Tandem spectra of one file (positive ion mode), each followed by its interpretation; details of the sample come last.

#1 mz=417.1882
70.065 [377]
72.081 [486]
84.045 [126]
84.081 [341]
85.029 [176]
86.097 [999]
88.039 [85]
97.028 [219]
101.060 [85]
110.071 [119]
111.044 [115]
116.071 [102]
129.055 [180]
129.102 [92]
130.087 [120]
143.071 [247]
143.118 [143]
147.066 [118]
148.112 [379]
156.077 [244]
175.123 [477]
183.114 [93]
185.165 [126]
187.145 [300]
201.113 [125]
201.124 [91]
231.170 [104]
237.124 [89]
Tentative formulas, best first: C19H25N6O5+ 0.38. By mass alone: 156.077 C6H10N3O2+, 148.112 C10H14N+, 147.066 C6H11O4+, 143.118 C7H15N2O+, 143.071 C7H11O3+, 130.087 C6H12NO2+, 129.102 C6H13N2O+, 129.055 C6H9O3+, 116.071 C5H10NO2+, 111.044 C6H7O2+, 110.071 C5H8N3+, 101.060 C5H9O2+, 97.028 C5H5O2+, 88.039 C3H6NO2+, 86.097 C5H12N+, 85.029 C4H5O2+, 84.081 C5H10N+, 84.045 C4H6NO+, 72.081 C4H10N+, 70.065 C4H8N+. Possible markers: 86.097 (leucine or isoleucine immonium), 84.081 (lysine or pipecolate immonium), 70.065 (proline immonium). tR 0.8 min.

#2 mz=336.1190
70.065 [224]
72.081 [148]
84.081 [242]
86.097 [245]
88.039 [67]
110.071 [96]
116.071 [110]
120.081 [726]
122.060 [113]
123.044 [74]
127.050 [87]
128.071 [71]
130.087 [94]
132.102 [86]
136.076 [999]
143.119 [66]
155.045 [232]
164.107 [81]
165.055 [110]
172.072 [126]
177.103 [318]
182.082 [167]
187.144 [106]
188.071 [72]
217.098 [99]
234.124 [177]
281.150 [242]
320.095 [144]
Ion formula probably C15H18N3O6+. tR 0.8 min.
Annotated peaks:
- m/z 234.124 C12H16N3O2+
- m/z 217.098 C12H13N2O2+
- m/z 188.071 C11H10NO2+
- m/z 182.082 C9H12NO3+
- m/z 177.103 C10H13N2O+
- m/z 172.072 C6H10N3O3+
- m/z 165.055 C9H9O3+
- m/z 164.107 C10H14NO+
- m/z 155.045 C6H7N2O3+
- m/z 136.076 C8H10NO+
- m/z 130.087 C6H12NO2+
- m/z 128.071 C6H10NO2+
- m/z 127.050 C5H7N2O2+
- m/z 123.044 C7H7O2+
- m/z 122.060 C7H8NO+
- m/z 120.081 C8H10N+
- m/z 116.071 C5H10NO2+
- m/z 110.071 C5H8N3+
- m/z 88.039 C3H6NO2+
- m/z 86.097 C5H12N+
- m/z 84.081 C5H10N+
- m/z 72.081 C4H10N+
- m/z 70.065 C4H8N+

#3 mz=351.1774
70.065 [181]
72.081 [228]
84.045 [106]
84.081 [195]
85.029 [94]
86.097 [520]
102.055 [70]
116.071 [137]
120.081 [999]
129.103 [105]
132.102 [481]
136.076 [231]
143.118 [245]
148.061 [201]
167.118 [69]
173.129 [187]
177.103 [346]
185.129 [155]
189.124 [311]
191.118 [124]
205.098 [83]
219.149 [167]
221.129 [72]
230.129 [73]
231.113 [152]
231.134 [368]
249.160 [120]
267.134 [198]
Ion formula probably C14H27N2O8+. tR 0.9 min.
Annotated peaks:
- m/z 267.134 C13H19N2O4+ (CH8O4 lost)
- m/z 231.134 C10H19N2O4+
- m/z 231.113 C13H15N2O2+
- m/z 221.129 C12H17N2O2+
- m/z 219.149 C13H19N2O+
- m/z 205.098 C11H13N2O2+
- m/z 191.118 C11H15N2O+
- m/z 189.124 C8H17N2O3+
- m/z 185.129 C9H17N2O2+
- m/z 177.103 C10H13N2O+
- m/z 173.129 C8H17N2O2+
- m/z 167.118 C9H15N2O+
- m/z 148.061 C5H10NO4+
- m/z 143.118 C7H15N2O+
- m/z 136.076 C8H10NO+
- m/z 132.102 C6H14NO2+
- m/z 129.103 C6H13N2O+
- m/z 120.081 C8H10N+
- m/z 116.071 C5H10NO2+
- m/z 102.055 C4H8NO2+
- m/z 86.097 C5H12N+
- m/z 85.029 C4H5O2+
- m/z 84.081 C5H10N+
- m/z 84.045 C4H6NO+
- m/z 72.081 C4H10N+
- m/z 70.065 C4H8N+

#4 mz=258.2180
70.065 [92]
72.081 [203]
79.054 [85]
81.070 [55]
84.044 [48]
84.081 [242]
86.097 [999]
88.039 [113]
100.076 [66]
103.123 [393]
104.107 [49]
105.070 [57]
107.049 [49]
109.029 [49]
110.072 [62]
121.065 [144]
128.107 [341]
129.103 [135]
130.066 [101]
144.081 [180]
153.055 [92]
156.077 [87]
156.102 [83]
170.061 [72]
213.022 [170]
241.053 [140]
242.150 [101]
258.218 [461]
Ion C13H28N3O2+, likely [M+H]+ of C13H27N3O2; structure open. Class: Carboxylic acids and derivatives. A better scan would help confirm this. tR 1.1 min.
Annotated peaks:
- m/z 258.218 C13H28N3O2+ (precursor)
- m/z 156.102 C8H14NO2+
- m/z 130.066 C9H8N+
- m/z 129.103 C6H13N2O+
- m/z 128.107 C7H14NO+
- m/z 121.065 C8H9O+
- m/z 110.072 C5H8N3+
- m/z 109.029 C6H5O2+
- m/z 107.049 C7H7O+
- m/z 105.070 C8H9+
- m/z 104.107 C5H14NO+
- m/z 103.123 C5H15N2+
- m/z 100.076 C5H10NO+
- m/z 88.039 C3H6NO2+
- m/z 86.097 C5H12N+
- m/z 84.081 C5H10N+
- m/z 84.044 C4H6NO+
- m/z 81.070 C6H9+
- m/z 79.054 C6H7+
- m/z 72.081 C4H10N+
- m/z 70.065 C4H8N+

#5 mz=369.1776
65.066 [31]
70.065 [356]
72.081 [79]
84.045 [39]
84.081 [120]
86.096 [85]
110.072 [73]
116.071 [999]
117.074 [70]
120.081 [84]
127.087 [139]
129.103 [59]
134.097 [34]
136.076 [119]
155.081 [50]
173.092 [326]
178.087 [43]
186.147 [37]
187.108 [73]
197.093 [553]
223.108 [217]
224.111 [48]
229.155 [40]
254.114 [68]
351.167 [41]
Ion C16H25N4O6+, likely [M+H]+ of C16H24N4O6; structure open. tR 1.5 min.
Annotated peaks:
- m/z 351.167 C16H23N4O5+ (H2O lost)
- m/z 254.114 C11H16N3O4+
- m/z 229.155 C11H21N2O3+
- m/z 223.108 C11H15N2O3+
- m/z 197.093 C9H13N2O3+
- m/z 187.108 C8H15N2O3+
- m/z 178.087 C10H12NO2+
- m/z 173.092 C7H13N2O3+
- m/z 155.081 C7H11N2O2+
- m/z 136.076 C8H10NO+
- m/z 129.103 C6H13N2O+
- m/z 127.087 C6H11N2O+
- m/z 120.081 C8H10N+
- m/z 116.071 C5H10NO2+
- m/z 110.072 C5H8N3+
- m/z 86.096 C5H12N+
- m/z 84.081 C5H10N+
- m/z 72.081 C4H10N+
- m/z 70.065 C4H8N+

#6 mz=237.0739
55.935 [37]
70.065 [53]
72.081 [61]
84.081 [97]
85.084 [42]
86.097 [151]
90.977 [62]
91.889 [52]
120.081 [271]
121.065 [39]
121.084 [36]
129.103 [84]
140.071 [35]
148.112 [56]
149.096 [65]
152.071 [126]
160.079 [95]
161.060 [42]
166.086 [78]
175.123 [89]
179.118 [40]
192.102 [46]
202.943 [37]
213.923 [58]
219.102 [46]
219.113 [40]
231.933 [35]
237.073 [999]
By mass alone: 129.103 C6H13N2O+, 121.065 C8H9O+, 86.097 C5H12N+, 84.081 C5H10N+, 72.081 C4H10N+, 70.065 C4H8N+. Possible markers: 86.097 (leucine or isoleucine immonium), 84.081 (lysine or pipecolate immonium), 70.065 (proline immonium). tR 1.6 min.

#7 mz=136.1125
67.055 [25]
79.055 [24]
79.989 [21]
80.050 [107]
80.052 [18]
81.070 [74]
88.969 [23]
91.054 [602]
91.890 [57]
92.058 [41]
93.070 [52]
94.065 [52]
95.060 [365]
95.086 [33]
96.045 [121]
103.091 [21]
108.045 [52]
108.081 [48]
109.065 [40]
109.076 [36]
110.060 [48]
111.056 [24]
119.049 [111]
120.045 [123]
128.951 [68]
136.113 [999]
Ion formula C9H14N+; adduct and structure open. May be an in-source fragment. tR 2.1 min.

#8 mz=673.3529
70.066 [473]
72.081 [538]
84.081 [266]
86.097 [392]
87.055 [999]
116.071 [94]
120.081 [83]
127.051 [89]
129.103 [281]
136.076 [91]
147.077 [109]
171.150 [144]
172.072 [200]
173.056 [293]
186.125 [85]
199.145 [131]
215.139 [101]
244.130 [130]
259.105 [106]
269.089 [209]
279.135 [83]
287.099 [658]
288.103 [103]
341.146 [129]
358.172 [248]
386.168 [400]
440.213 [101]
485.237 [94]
Ion C28H49N8O11+, likely [M+H]+ of C28H48N8O11; structure open. Class: Carboxylic acids and derivatives. tR 2.2 min.
Annotated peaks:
- m/z 485.237 C20H33N6O8+
- m/z 440.213 C18H34NO11+
- m/z 244.130 C10H18N3O4+
- m/z 215.139 C10H19N2O3+
- m/z 199.145 C10H19N2O2+
- m/z 186.125 C8H16N3O2+
- m/z 173.056 C6H9N2O4+
- m/z 172.072 C6H10N3O3+
- m/z 171.150 C9H19N2O+
- m/z 147.077 C5H11N2O3+
- m/z 136.076 C8H10NO+
- m/z 129.103 C6H13N2O+
- m/z 127.051 C5H7N2O2+
- m/z 120.081 C8H10N+
- m/z 116.071 C5H10NO2+
- m/z 87.055 C3H7N2O+
- m/z 86.097 C5H12N+
- m/z 84.081 C5H10N+
- m/z 72.081 C4H10N+
- m/z 70.066 C4H8N+

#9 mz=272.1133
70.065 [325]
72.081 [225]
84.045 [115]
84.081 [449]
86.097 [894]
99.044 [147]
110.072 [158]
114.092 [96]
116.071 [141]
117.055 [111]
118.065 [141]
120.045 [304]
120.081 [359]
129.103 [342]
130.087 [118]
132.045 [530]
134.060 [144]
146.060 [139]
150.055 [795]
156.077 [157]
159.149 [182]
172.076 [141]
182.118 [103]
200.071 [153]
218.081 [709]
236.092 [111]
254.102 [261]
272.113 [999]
Ion formula probably C12H18NO6+. The call may need more than this one scan. tR 2.2 min.
Annotated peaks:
- m/z 272.113 C12H18NO6+ (precursor)
- m/z 254.102 C12H16NO5+ (H2O lost)
- m/z 236.092 C12H14NO4+ (2 H2O lost)
- m/z 218.081 C12H12NO3+ (3 H2O lost)
- m/z 200.071 C12H10NO2+ (H8O4 lost)
- m/z 182.118 C10H16NO2+ (C2H2O4 lost)
- m/z 172.076 C11H10NO+
- m/z 150.055 C8H8NO2+
- m/z 146.060 C9H8NO+
- m/z 134.060 C8H8NO+
- m/z 132.045 C8H6NO+
- m/z 130.087 C6H12NO2+
- m/z 120.081 C8H10N+
- m/z 120.045 C7H6NO+
- m/z 118.065 C8H8N+
- m/z 117.055 C5H9O3+
- m/z 116.071 C5H10NO2+
- m/z 114.092 C6H12NO+
- m/z 99.044 C5H7O2+
- m/z 86.097 C5H12N+
- m/z 84.081 C5H10N+
- m/z 84.045 C4H6NO+
- m/z 72.081 C4H10N+
- m/z 70.065 C4H8N+

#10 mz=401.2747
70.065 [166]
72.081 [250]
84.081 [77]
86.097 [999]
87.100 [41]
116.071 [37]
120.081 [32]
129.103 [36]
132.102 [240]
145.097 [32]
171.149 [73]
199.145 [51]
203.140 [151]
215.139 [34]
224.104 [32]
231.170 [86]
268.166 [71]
Ion C19H37N4O5+, likely [M+H]+ of C19H36N4O5; structure open. tR 2.2 min.
Annotated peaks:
- m/z 268.166 C13H22N3O3+
- m/z 231.170 C11H23N2O3+
- m/z 203.140 C9H19N2O3+
- m/z 199.145 C10H19N2O2+
- m/z 171.149 C9H19N2O+
- m/z 132.102 C6H14NO2+
- m/z 86.097 C5H12N+
- m/z 84.081 C5H10N+
- m/z 72.081 C4H10N+
- m/z 70.065 C4H8N+
Ranked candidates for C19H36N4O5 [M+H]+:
- CCC(C)C(NC(=O)C(NC(=O)C(N)C(C)C)C(C)C)C(=O)NC(C)C(=O)O: 0.18
- CC(C)CC(NC(=O)C(C)NC(=O)C(NC(=O)C(N)C(C)C)C(C)C)C(=O)O (in silico): 0.03
- other: 0.79

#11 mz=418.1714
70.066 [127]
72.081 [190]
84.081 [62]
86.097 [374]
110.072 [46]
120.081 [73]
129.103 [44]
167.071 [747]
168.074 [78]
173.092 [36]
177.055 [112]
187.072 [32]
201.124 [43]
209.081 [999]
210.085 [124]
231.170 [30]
Ion formula probably C18H28NO10+. tR 2.3 min.
Annotated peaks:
- m/z 209.081 C11H13O4+
- m/z 177.055 C10H9O3+
- m/z 167.071 C9H11O3+

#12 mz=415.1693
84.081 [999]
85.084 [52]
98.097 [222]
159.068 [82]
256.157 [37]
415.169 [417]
Tentative formulas, best first: C22H27N2O4S+ 0.85. The first would be C22H26N2O4S as [M+H]+. Under C22H27N2O4S+: fragments: 98.097 C6H12N+, 84.081 C5H10N+. tR 2.4 min.

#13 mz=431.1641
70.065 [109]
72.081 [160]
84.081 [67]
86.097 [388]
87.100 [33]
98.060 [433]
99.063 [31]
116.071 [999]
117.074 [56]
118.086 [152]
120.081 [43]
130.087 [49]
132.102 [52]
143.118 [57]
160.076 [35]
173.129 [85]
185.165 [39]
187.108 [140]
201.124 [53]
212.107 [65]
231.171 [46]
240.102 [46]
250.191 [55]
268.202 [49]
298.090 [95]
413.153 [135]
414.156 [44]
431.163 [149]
Tentative formulas, best first: C22H27N2O5S+ 0.82; C16H28N2NaO10+ 0.14. The first would be C22H26N2O5S as [M+H]+. Under C22H27N2O5S+: fragments: 413.153 C22H25N2O4S+, 298.090 C17H16NO2S+, 240.102 C15H14NO2+, 212.107 C14H14NO+, 201.124 C9H17N2O3+, 187.108 C8H15N2O3+, 173.129 C8H17N2O2+, 143.118 C7H15N2O+, 132.102 C6H14NO2+, 130.087 C6H12NO2+, 120.081 C8H10N+, 118.086 C5H12NO2+, 116.071 C5H10NO2+, 98.060 C5H8NO+, 86.097 C5H12N+, 84.081 C5H10N+, 72.081 C4H10N+, 70.065 C4H8N+. Precursor loses H2O to 413.153. tR 2.7 min.

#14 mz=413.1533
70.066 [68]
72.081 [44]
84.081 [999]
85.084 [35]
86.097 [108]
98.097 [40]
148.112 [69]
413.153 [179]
Tentative formulas, best first: C22H25N2O4S+ 0.81. The first would be C22H24N2O4S as [M+H]+. Under C22H25N2O4S+: fragment formulas: 148.112 C10H14N+, 86.097 C5H12N+, 84.081 C5H10N+, 72.081 C4H10N+, 70.066 C4H8N+. tR 2.7 min.

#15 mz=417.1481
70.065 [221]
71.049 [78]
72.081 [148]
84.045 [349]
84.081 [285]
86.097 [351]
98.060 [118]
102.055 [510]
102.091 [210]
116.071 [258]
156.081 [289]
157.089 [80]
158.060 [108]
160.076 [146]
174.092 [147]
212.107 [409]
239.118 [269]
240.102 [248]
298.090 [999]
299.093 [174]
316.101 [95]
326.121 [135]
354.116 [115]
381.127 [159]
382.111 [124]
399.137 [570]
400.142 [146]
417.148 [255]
Ion C21H25N2O5S+, likely [M+H]+ of C21H24N2O5S; structure open. A better scan would help confirm this. tR 2.7 min.
Annotated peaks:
- m/z 417.148 C21H25N2O5S+ (precursor)
- m/z 399.137 C21H23N2O4S+ (H2O lost)
- m/z 382.111 C21H20NO4S+ (H2O + NH3 lost)
- m/z 381.127 C21H21N2O3S+ (2 H2O lost)
- m/z 354.116 C20H20NO3S+ (CH5NO2 lost)
- m/z 326.121 C19H20NO2S+ (C2H5NO3 lost)
- m/z 316.101 C17H18NO3S+
- m/z 298.090 C17H16NO2S+
- m/z 240.102 C15H14NO2+
- m/z 239.118 C15H15N2O+
- m/z 212.107 C14H14NO+
- m/z 174.092 C11H12NO+
- m/z 160.076 C10H10NO+
- m/z 158.060 C10H8NO+
- m/z 156.081 C11H10N+
- m/z 116.071 C5H10NO2+
- m/z 102.091 C5H12NO+
- m/z 102.055 C4H8NO2+
- m/z 98.060 C5H8NO+
- m/z 86.097 C5H12N+
- m/z 84.081 C5H10N+
- m/z 84.045 C4H6NO+
- m/z 72.081 C4H10N+
- m/z 71.049 C4H7O+
- m/z 70.065 C4H8N+
Ranked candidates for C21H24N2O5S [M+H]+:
- COc1ccc(C2Sc3ccccc3N(CCN(C)O)C(=O)C2OC(C)=O)cc1: 0.04
- CC(=O)OC1C(=O)N(CCN(C)C)c2ccccc2SC1c1ccc(O)c(O)c1 (in silico): 0.03
- CC(=O)OC1C(=O)N(CCN(C)C)c2ccccc2SC1c1ccc(O)cc1O (in silico): 0.03
- other: 0.90

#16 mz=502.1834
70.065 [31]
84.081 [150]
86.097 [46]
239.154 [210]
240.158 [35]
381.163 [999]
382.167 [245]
Tentative formulas, best first: C25H32N3O4S2+ 0.20. By mass alone: 84.081 C5H10N+. Possible markers: 84.081 (lysine or pipecolate immonium). tR 2.8 min.

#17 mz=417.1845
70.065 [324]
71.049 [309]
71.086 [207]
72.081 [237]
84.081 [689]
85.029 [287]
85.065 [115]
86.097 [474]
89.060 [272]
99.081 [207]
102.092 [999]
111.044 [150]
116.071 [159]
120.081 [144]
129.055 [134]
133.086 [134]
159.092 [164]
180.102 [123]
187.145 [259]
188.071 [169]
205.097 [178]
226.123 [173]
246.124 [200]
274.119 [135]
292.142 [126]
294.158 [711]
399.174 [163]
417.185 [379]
Precursor loses H2O to 399.174. By mass alone: 159.092 C10H11N2+, 133.086 C6H13O3+, 129.055 C6H9O3+, 120.081 C8H10N+, 116.071 C5H10NO2+, 111.044 C6H7O2+, 102.092 C5H12NO+, 99.081 C6H11O+, 89.060 C4H9O2+, 86.097 C5H12N+, 85.065 C5H9O+, 85.029 C4H5O2+, 84.081 C5H10N+, 72.081 C4H10N+, 71.086 C5H11+, 71.049 C4H7O+, 70.065 C4H8N+. Possible markers: 159.092 (tryptophan immonium), 89.060 (polyethylene glycol unit), 86.097 (leucine or isoleucine immonium). tR 2.9 min.

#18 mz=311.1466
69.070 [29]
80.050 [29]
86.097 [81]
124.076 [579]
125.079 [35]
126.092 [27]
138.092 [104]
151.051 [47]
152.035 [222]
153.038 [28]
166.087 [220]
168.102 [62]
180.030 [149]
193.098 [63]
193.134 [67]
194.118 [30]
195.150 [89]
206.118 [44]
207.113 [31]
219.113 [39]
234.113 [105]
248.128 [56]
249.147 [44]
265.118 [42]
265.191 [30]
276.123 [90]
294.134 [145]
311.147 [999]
By mass alone: 138.092 C8H12NO+, 124.076 C7H10NO+, 86.097 C5H12N+, 80.050 C5H6N+, 69.070 C5H9+. tR 3.0 min.

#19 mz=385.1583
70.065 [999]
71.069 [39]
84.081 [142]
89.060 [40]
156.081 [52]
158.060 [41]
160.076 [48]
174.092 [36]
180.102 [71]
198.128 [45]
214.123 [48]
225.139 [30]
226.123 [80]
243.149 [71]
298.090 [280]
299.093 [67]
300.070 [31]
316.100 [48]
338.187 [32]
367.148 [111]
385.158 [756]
Ion formula probably C21H25N2O3S+. tR 3.0 min.
Annotated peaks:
- m/z 385.158 C21H25N2O3S+ (precursor)
- m/z 367.148 C21H23N2O2S+ (H2O lost)
- m/z 316.100 C17H18NO3S+ (C4H7N lost)
- m/z 298.090 C17H16NO2S+ (C4H9NO lost)
- m/z 243.149 C15H19N2O+
- m/z 226.123 C15H16NO+
- m/z 214.123 C14H16NO+
- m/z 198.128 C14H16N+
- m/z 180.102 C10H14NO2+
- m/z 160.076 C10H10NO+
- m/z 158.060 C10H8NO+
- m/z 156.081 C11H10N+
- m/z 84.081 C5H10N+
- m/z 70.065 C4H8N+

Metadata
Sample origin: Homo sapiens
Instrument: Q Exactive
Preparation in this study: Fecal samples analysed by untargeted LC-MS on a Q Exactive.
Clinical group: inflammatory bowel disease
Material: feces
Project: IBD Stool Samples Metabolomics
Tags: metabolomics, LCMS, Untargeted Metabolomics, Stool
